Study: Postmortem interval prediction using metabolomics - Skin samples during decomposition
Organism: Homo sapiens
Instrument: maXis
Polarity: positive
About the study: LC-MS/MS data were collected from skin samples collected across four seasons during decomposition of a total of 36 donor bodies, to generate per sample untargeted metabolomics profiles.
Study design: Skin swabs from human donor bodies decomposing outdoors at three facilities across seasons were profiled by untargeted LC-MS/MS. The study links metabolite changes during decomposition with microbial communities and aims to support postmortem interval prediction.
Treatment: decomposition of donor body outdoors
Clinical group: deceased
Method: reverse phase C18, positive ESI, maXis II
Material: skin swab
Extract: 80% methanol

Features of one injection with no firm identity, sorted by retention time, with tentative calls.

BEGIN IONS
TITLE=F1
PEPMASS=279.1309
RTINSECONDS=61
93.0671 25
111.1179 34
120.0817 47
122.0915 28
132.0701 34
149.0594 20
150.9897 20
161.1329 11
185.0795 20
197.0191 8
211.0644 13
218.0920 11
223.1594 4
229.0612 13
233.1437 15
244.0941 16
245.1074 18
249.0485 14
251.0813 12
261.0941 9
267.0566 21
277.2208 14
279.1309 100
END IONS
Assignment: Neutral losses: H2O + NH3 to 244.0941. By mass alone: 111.1179 C8H15+. No confident formula. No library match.

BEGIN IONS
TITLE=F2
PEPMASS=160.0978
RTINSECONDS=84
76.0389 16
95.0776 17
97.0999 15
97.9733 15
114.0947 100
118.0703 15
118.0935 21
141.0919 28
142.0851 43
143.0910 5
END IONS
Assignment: Best ion formula, uncertain: C7H14NO3+.

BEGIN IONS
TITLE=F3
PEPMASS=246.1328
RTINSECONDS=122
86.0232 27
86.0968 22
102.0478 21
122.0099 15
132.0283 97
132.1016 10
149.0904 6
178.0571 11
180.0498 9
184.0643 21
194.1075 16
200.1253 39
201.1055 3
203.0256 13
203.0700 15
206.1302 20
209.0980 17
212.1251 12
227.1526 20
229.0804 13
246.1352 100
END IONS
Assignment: By mass alone: 86.0968 C5H12N+, 86.0232 C3H4NO2+. Commonly read as 86.0968 (leucine or isoleucine immonium), though other structures fit. No confident formula. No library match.
